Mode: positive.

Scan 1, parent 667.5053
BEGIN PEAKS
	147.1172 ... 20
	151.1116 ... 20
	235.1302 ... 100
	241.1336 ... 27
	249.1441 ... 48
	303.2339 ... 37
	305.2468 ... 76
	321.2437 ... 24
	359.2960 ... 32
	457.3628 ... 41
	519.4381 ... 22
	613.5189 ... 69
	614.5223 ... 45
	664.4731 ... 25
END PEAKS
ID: Small ions: 151.1116 C10H15O+, 147.1172 C11H15+. Retention 426 s.

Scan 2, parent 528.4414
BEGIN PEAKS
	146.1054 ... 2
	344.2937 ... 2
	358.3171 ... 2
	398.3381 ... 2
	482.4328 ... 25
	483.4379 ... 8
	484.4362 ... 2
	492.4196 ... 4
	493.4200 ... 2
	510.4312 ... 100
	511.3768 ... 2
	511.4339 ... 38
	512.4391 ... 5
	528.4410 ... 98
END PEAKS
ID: C34H58NO3+; most likely C34H57NO3 as [M+H]+. No structure assigned. (p = 0.72). Retention 417 s.
Assigned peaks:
- 482.4328: C33H56NO+
- 510.4312: C34H56NO2+
- 528.4410: C34H58NO3+ precursor

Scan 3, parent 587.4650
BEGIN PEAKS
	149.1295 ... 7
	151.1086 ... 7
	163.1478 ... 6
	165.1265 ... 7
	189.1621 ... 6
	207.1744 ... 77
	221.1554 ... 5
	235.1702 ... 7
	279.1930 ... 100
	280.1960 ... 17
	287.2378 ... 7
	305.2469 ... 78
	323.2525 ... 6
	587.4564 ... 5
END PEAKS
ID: Tentative composition C35H64NaO5+. (p = 0.53). Retention 429 s.
Assigned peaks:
- 151.1086: C8H16NaO+
- 165.1265: C11H17O+
- 207.1744: C14H23O+
- 279.1930: C15H28NaO3+

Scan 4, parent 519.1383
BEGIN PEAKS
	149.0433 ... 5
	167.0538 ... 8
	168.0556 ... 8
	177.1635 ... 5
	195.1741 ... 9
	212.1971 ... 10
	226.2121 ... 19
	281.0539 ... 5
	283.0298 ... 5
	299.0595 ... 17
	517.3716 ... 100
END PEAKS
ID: Likely siloxane background ion. A better scan would help confirm this. (p = 0.93). Retention 428 s.

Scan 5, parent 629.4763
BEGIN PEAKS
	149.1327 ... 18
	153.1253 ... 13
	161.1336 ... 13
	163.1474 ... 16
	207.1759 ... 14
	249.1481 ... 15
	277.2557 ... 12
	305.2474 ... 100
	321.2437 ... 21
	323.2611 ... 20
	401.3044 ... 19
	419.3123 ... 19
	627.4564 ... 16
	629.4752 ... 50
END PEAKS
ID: Not annotated. Retention 436 s.

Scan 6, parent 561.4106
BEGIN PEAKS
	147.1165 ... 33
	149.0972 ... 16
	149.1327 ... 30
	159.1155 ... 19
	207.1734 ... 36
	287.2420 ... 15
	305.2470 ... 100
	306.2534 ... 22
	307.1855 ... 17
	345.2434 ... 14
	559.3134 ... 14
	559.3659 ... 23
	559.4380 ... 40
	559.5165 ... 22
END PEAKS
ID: Small ions: 147.1165 C11H15+. Retention 422 s.

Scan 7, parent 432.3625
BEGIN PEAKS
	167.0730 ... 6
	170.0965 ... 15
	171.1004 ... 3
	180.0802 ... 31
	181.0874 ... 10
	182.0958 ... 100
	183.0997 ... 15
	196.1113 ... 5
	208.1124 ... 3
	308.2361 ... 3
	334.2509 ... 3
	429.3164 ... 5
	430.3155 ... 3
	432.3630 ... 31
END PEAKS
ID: Candidate ion formulas, none certain: C31H46N+ (71% of fragment height). If right, neutral C31H45N, [M+H]+. Under C31H46N+: main product ions: 196.1113 C14H14N+, 182.0958 C13H12N+, 180.0802 C13H10N+, 170.0965 C12H12N+. Retention 424 s.

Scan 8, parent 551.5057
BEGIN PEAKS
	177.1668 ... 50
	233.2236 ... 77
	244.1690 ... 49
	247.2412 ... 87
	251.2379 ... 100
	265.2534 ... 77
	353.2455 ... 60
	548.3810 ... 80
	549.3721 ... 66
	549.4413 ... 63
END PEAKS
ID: Tentative composition C35H67O4+. A better scan would help confirm this. Retention 430 s.

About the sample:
MS platform: maXis
Method: LC-MS/MS, maXis Q-ToF, positive mode
Material: synthetic acyl ester mixture with fatty acid C20:2
Run type: standard
Dataset: Synthetic mixtures of acyl esters
